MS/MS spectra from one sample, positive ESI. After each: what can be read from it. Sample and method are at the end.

Spectrum(title="F1", precursor_mz=340.2594, z="1+", mz_array=np.array([58.925,69.070,79.054,83.115,87.999,91.069,96.081,113.107,114.091,166.086,209.164,226.191,227.175,322.248,340.259]), intensity_array=np.array([0.02,0.22,0.05,0.03,0.02,0.04,0.47,0.22,0.56,0.04,0.47,0.05,0.22,0.66,1.00]), annotation=["","C5H9+","C6H7+","","","","C6H10N+","C6H13N2+","C6H12NO+","C9H12NO2+","C12H21N2O+","C12H24N3O+","C12H23N2O2+","C18H32N3O2+ (loss of H2O)","C18H34N3O3+ (precursor)"])
Assignment: Likely O=C1CCCCCNC(=O)CCCCCNC(=O)CCCCCN1 (C18H33N3O3, [M+H]+). Class: Lactams. tR 3.8 min.
Structure candidates for C18H33N3O3 [M+H]+, most likely first: 75% O=C1CCCCCNC(=O)CCCCCNC(=O)CCCCCN1; 25% not listed

Spectrum(title="F2", precursor_mz=827.4630, mz_array=np.array([70.065,72.081,84.081,86.096,110.071,115.087,124.112,129.065,129.103,141.066,141.102,143.117,155.081,156.077,159.112,169.097,186.087,226.118,257.124,283.139,326.182,354.175,453.243,474.282,477.022,522.261,639.343,641.360]), intensity_array=np.array([1.00,0.17,0.11,0.04,0.10,0.09,0.04,0.04,0.03,0.04,0.20,0.04,0.04,0.03,0.04,0.20,0.08,0.11,0.04,0.08,0.11,0.08,0.03,0.04,0.03,0.04,0.04,0.15]), annotation=["C4H8N+","C4H10N+","C5H10N+","","C5H8N3+","C5H11N2O+","C8H14N+","","","","C7H13N2O+","","","","","C8H13N2O2+","C7H12N3O3+","C10H16N3O3+","C10H17N4O4+","","","C14H28NO9+","","","","C18H36N9O9+","","C28H49N8O9+"])
Assignment: Best ion formula, uncertain: C36H63N10O12+. tR 3.9 min.

Spectrum(title="F3", precursor_mz=1088.4929, z="1+", mz_array=np.array([56.050,70.065,76.878,84.081,86.096,89.908,104.053,111.007,129.102,164.181,170.849,185.092,213.086,226.118,371.420,563.821,641.971,719.864,839.539,978.418]), intensity_array=np.array([0.10,0.93,0.06,1.00,0.10,0.07,0.09,0.05,0.93,0.06,0.06,0.19,0.26,0.21,0.07,0.06,0.06,0.07,0.09,0.09]), annotation=["C3H6N+","C4H8N+","","C5H10N+","C5H12N+","","C4H10NS+","C5H3O3+","C6H13N2O+","","","","C9H13N2O4+","C10H16N3O3+","","","","","",""])
Assignment: Best ion formula, uncertain: C42H78N11O18S2+. This ion alone may not settle the call. tR 3.9 min.

Spectrum(title="F4", precursor_mz=373.2444, z="1+", mz_array=np.array([69.070,70.065,83.060,84.044,86.096,90.943,101.071,111.025,120.924,129.065,132.102,143.118,152.106,169.134,171.113,196.144,197.128,197.145,203.140,214.154,224.140,225.123,242.150,355.233]), intensity_array=np.array([0.10,0.05,0.45,0.47,1.00,0.04,0.06,0.05,0.05,0.31,0.56,0.06,0.06,0.05,0.06,0.34,0.35,0.05,0.06,0.25,0.12,0.06,0.06,0.35]), annotation=["C5H9+","C4H8N+","C4H7N2+","C4H6NO+","C5H12N+","","C4H9N2O+","","","C5H9N2O2+","C6H14NO2+","C7H15N2O+","C9H14NO+","C9H17N2O+","C8H15N2O2+","C10H18N3O+","C10H17N2O2+","","C9H19N2O3+","C10H20N3O2+","","C11H17N2O3+","C11H20N3O3+","C17H31N4O4+ (loss of H2O)"])
Assignment: [M+H]+ of C17H32N4O5; a weak lead is Gln-Leu-Ile, CCC(C)C(NC(=O)C(CC(C)C)NC(=O)C(N)CCC(N)=O)C(=O)O or something close to it. tR 3.9 min.
Structure candidates for C17H32N4O5 [M+H]+, most likely first: 8% Gln-Ile-Leu, CCC(C)C(NC(=O)C(N)CCC(N)=O)C(=O)NC(CC(C)C)C(=O)O; 5% Gln-Leu-Ile, CCC(C)C(NC(=O)C(CC(C)C)NC(=O)C(N)CCC(N)=O)C(=O)O; 5% Gln-Leu-Leu, CC(C)CC(NC(=O)C(CC(C)C)NC(=O)C(N)CCC(N)=O)C(=O)O; 82% not listed

Spectrum(title="F5", precursor_mz=516.3144, z="1+", mz_array=np.array([60.045,60.056,69.070,70.065,72.081,74.971,86.096,95.060,102.055,112.087,115.086,116.070,130.097,156.113,158.092,173.128,175.119,197.128,215.139,225.123,253.165,257.160,271.176,399.235,417.245,422.424,516.313]), intensity_array=np.array([0.06,0.02,0.07,0.27,0.04,0.01,1.00,0.01,0.02,0.08,0.08,0.03,0.01,0.04,0.04,0.03,0.07,0.02,0.02,0.04,0.04,0.06,0.03,0.02,0.15,0.01,0.90]), annotation=["C2H6NO+","","C5H9+","C4H8N+","C4H10N+","","C5H12N+","","","C5H10N3+","C5H11N2O+","","","","C6H12N3O2+","","C6H15N4O2+","","","","","C11H21N4O3+","","","C17H33N6O6+ (loss of C5H9NO)","","C22H42N7O7+ (precursor)"])
Assignment: Ion C22H42N7O7+, likely [M+H]+ of C22H41N7O7; structure open. tR 3.9 min.

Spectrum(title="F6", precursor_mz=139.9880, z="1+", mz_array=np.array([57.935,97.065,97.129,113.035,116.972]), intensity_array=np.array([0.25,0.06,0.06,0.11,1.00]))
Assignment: Reads as inorganic or metal-containing ion. tR 4.0 min.

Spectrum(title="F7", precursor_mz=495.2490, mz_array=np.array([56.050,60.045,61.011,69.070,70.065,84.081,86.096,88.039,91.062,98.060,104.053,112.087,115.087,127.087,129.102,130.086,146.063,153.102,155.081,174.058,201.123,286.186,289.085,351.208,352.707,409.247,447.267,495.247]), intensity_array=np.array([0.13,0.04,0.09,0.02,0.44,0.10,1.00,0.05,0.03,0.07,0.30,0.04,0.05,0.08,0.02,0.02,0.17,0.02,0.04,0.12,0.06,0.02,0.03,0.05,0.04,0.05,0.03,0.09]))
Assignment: Fragments with one fitting formula: 127.087 C6H11N2O+, 115.087 C5H11N2O+, 98.060 C5H8NO+, 88.039 C3H6NO2+, 86.096 C5H12N+, 84.081 C5H10N+, 70.065 C4H8N+, 56.050 C3H6N+. Commonly read as 86.096 (leucine or isoleucine immonium), 70.065 (proline immonium), though other structures fit. No formula scored well. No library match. tR 4.0 min.

Spectrum(title="F8", precursor_mz=432.2799, z="1+", mz_array=np.array([55.895,60.941,70.065,72.080,78.068,86.096,87.044,89.060,111.936,133.086,177.112,241.939,280.998,364.686,415.250]), intensity_array=np.array([0.04,0.04,0.08,0.05,0.04,0.06,0.06,1.00,0.04,0.46,0.16,0.04,0.05,0.05,0.25]), annotation=["","","","","","","C4H7O2+","C4H9O2+ (*CCOCCO)","","C6H13O3+ (*CCOCCOCCO)","C8H17O4+ (*CCOCCOCCOCCO)","","","",""])
Assignment: Likely Nonaethylene glycol, OCCOCCOCCOCCOCCOCCOCCOCCOCCO (C18H38O10, [M+NH4]+). Class: Organooxygen compounds. tR 4.0 min.
Structure candidates for C18H38O10 [M+NH4]+, most likely first: 85% Nonaethylene glycol, OCCOCCOCCOCCOCCOCCOCCOCCOCCO; 15% not listed

Spectrum(title="F9", precursor_mz=132.1019, mz_array=np.array([69.070,72.044,86.096,88.004,89.002,97.009,98.007,132.101]), intensity_array=np.array([0.03,1.00,0.68,0.03,0.01,0.04,0.02,0.02]), annotation=["","C3H6NO+ (loss of C3H8O)","C5H12N+ (loss of CH2O2)","","","","","C6H14NO2+ (precursor)"])
Assignment: [M+H]+ of C6H13NO2; a weak lead is Leucine, CC(C)CC(N)C(=O)O or something close to it. Class: Carboxylic acids and derivatives. tR 4.0 min.
Structure candidates for C6H13NO2 [M+H]+, most likely first: 68% Leucine, CC(C)CC(N)C(=O)O; 4% Isoleucine, CCC(C)C(N)C(=O)O; 28% not listed

Spectrum(title="F10", precursor_mz=510.3286, z="1+", mz_array=np.array([55.055,70.065,72.081,83.976,86.096,94.864,103.902,116.070,136.178,149.966,169.133,171.149,197.128,199.017,199.144,296.195,312.191]), intensity_array=np.array([0.02,1.00,0.33,0.02,0.03,0.02,0.02,0.20,0.03,0.02,0.50,0.13,0.37,0.03,0.06,0.05,0.15]), annotation=["","C4H8N+","C4H10N+","","","","","C5H10NO2+","","","C9H17N2O+","C9H19N2O+","C10H17N2O2+","","C10H19N2O2+","","C15H26N3O4+"])
Assignment: [M+H]+ of C25H43N5O6; probably CC(C)C(N)C(=O)NC(C(=O)N1CCCC1C(=O)NC(C(=O)N1CCCC1C(=O)O)C(C)C)C(C)C or a near isomer. Class: Polypeptides. tR 4.0 min.
Structure candidates for C25H43N5O6 [M+H]+, most likely first: 73% CC(C)C(N)C(=O)NC(C(=O)N1CCCC1C(=O)NC(C(=O)N1CCCC1C(=O)O)C(C)C)C(C)C; 27% not listed

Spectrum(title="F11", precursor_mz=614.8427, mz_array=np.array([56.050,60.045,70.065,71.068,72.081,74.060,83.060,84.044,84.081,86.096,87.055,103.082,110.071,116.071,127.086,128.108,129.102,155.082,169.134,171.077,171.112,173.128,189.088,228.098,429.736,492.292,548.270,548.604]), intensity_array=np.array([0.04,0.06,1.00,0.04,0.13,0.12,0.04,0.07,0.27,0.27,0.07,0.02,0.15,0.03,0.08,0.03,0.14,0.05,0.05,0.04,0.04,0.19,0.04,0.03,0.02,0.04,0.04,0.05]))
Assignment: Fragments with one fitting formula: 173.128 C8H17N2O2+, 155.082 C7H11N2O2+, 129.102 C6H13N2O+, 127.086 C6H11N2O+, 110.071 C5H8N3+, 87.055 C3H7N2O+, 86.096 C5H12N+, 84.081 C5H10N+, 84.044 C4H6NO+, 74.060 C3H8NO+, 72.081 C4H10N+, 70.065 C4H8N+, 60.045 C2H6NO+. Commonly read as 86.096 (leucine or isoleucine immonium), 84.081 (lysine or pipecolate immonium), 70.065 (proline immonium), though other structures fit. No formula scored well. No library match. tR 4.0 min.

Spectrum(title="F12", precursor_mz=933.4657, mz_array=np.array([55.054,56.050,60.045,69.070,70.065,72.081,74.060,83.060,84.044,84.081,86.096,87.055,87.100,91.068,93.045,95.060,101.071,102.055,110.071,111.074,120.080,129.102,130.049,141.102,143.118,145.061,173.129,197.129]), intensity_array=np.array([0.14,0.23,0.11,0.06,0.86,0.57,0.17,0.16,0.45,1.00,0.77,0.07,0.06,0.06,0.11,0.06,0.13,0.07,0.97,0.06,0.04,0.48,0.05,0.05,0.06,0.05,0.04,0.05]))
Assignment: Fragments with one fitting formula: 143.118 C7H15N2O+, 130.049 C5H8NO3+, 129.102 C6H13N2O+, 110.071 C5H8N3+, 102.055 C4H8NO2+, 101.071 C4H9N2O+, 95.060 C5H7N2+, 93.045 C5H5N2+, 87.055 C3H7N2O+, 86.096 C5H12N+, 84.081 C5H10N+, 84.044 C4H6NO+, 83.060 C4H7N2+, 74.060 C3H8NO+, 72.081 C4H10N+, 70.065 C4H8N+, 69.070 C5H9+, 60.045 C2H6NO+, 56.050 C3H6N+, 55.054 C4H7+. Commonly read as 110.071 (histidine immonium), 86.096 (leucine or isoleucine immonium), 84.081 (lysine or pipecolate immonium), though other structures fit. No formula scored well. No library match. tR 4.1 min.

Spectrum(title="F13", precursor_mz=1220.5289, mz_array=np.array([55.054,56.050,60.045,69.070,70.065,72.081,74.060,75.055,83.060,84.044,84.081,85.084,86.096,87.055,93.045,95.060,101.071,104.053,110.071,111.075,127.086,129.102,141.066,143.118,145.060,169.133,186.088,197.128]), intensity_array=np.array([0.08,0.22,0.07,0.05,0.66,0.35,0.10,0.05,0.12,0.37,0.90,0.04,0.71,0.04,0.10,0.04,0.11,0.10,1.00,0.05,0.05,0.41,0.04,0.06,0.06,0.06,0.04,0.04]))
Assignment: Fragments with one fitting formula: 169.133 C9H17N2O+, 145.060 C5H9N2O3+, 143.118 C7H15N2O+, 129.102 C6H13N2O+, 110.071 C5H8N3+, 101.071 C4H9N2O+, 93.045 C5H5N2+, 86.096 C5H12N+, 84.081 C5H10N+, 84.044 C4H6NO+, 83.060 C4H7N2+, 74.060 C3H8NO+, 72.081 C4H10N+, 70.065 C4H8N+, 69.070 C5H9+, 60.045 C2H6NO+, 56.050 C3H6N+, 55.054 C4H7+. Commonly read as 110.071 (histidine immonium), 86.096 (leucine or isoleucine immonium), 84.081 (lysine or pipecolate immonium), though other structures fit. No formula scored well. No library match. tR 4.1 min.

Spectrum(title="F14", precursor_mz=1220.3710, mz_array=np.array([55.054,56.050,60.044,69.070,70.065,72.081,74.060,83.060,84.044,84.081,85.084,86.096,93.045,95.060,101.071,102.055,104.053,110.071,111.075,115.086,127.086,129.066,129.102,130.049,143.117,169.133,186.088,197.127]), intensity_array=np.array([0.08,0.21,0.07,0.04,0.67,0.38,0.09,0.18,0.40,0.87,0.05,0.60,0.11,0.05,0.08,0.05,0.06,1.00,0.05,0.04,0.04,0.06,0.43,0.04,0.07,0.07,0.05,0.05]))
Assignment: Fragments with one fitting formula: 169.133 C9H17N2O+, 143.117 C7H15N2O+, 129.102 C6H13N2O+, 129.066 C5H9N2O2+, 110.071 C5H8N3+, 102.055 C4H8NO2+, 101.071 C4H9N2O+, 93.045 C5H5N2+, 86.096 C5H12N+, 84.081 C5H10N+, 84.044 C4H6NO+, 83.060 C4H7N2+, 74.060 C3H8NO+, 72.081 C4H10N+, 70.065 C4H8N+, 60.044 C2H6NO+, 56.050 C3H6N+, 55.054 C4H7+. Commonly read as 110.071 (histidine immonium), 86.096 (leucine or isoleucine immonium), 84.081 (lysine or pipecolate immonium), though other structures fit. No formula scored well. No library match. tR 4.1 min.

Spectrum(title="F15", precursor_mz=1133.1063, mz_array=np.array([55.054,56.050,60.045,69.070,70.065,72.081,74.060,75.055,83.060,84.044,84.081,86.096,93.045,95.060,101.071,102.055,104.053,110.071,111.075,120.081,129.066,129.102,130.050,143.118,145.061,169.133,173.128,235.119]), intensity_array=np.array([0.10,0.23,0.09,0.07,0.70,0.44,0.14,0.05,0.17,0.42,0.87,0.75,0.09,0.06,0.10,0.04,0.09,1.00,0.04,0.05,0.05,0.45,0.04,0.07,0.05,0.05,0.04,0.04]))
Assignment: Fragments with one fitting formula: 169.133 C9H17N2O+, 145.061 C5H9N2O3+, 143.118 C7H15N2O+, 129.102 C6H13N2O+, 129.066 C5H9N2O2+, 110.071 C5H8N3+, 101.071 C4H9N2O+, 95.060 C5H7N2+, 93.045 C5H5N2+, 86.096 C5H12N+, 84.081 C5H10N+, 84.044 C4H6NO+, 83.060 C4H7N2+, 74.060 C3H8NO+, 72.081 C4H10N+, 70.065 C4H8N+, 69.070 C5H9+, 60.045 C2H6NO+, 56.050 C3H6N+, 55.054 C4H7+. Commonly read as 110.071 (histidine immonium), 86.096 (leucine or isoleucine immonium), 84.081 (lysine or pipecolate immonium), though other structures fit. No formula scored well. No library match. tR 4.2 min.

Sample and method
Organism: Mus musculus
Acquired on: Q Exactive
Study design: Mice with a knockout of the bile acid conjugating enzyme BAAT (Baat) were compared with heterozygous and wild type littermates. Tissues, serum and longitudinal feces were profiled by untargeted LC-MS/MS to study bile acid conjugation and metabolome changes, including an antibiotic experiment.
Sample: genotype: wild type; material: cecum; extract: 70% methanol
Dataset: BAAT knockout mouse metabolome
Repository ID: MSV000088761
